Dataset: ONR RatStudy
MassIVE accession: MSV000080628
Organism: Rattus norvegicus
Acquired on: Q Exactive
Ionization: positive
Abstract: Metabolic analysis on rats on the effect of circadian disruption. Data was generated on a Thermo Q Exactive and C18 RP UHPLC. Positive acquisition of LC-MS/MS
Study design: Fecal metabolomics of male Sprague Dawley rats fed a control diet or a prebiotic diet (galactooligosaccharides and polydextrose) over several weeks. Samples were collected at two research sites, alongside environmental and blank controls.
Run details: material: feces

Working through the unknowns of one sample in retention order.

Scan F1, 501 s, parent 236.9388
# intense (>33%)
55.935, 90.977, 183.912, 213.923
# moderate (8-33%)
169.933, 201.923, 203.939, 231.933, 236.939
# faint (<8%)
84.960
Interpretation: Likely inorganic or metal-containing ion.

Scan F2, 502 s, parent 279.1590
# intense (>33%)
149.024 [C8H5O3+]
# moderate (8-33%)
57.070 [C4H9+], 84.960, 150.027, 200.919, 213.923, 237.908
# faint (<8%)
167.034 [C8H7O4+], 228.913, 256.909
Interpretation: [M+H]+ of C16H22O4; a weak lead is Dibutyl phthalate, CCCCOC(=O)c1ccccc1C(=O)OCCCC or something close to it. A better scan would help confirm this.
Chance of each structure for C16H22O4 [M+H]+: 0.66 Dibutyl phthalate, CCCCOC(=O)c1ccccc1C(=O)OCCCC; 0.09 Diisobutyl phthalate, CC(C)COC(=O)c1ccccc1C(=O)OCC(C)C; 0.25 none of these

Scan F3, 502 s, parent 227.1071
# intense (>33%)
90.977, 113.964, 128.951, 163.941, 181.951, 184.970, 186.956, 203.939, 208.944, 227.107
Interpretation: Best ion formula, uncertain: C15H15O2+. This spectrum alone may not be enough to confirm it. Much of the strong signal is not assigned to this ion.

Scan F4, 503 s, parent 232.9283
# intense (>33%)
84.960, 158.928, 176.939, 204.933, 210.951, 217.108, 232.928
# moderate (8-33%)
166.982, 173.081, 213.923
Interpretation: Likely inorganic or metal-containing ion.

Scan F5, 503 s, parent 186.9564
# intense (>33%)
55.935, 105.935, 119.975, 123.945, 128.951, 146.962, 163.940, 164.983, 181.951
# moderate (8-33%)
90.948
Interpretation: Likely inorganic or metal-containing ion.

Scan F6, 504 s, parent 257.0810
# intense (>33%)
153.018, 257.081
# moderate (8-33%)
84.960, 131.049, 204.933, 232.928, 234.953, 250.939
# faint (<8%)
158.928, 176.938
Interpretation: [M+H]+ of C15H12O4; a weak lead is Pinocembrin, O=C1CC(c2ccccc2)Oc2cc(O)cc(O)c21 or something close to it.

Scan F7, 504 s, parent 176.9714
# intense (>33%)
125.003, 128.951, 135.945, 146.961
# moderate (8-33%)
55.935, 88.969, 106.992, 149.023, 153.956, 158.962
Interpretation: Likely inorganic or metal-containing ion.

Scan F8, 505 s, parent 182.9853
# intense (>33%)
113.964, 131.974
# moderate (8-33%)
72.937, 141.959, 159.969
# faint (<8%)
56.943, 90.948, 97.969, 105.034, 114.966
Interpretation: Likely inorganic or metal-containing ion.
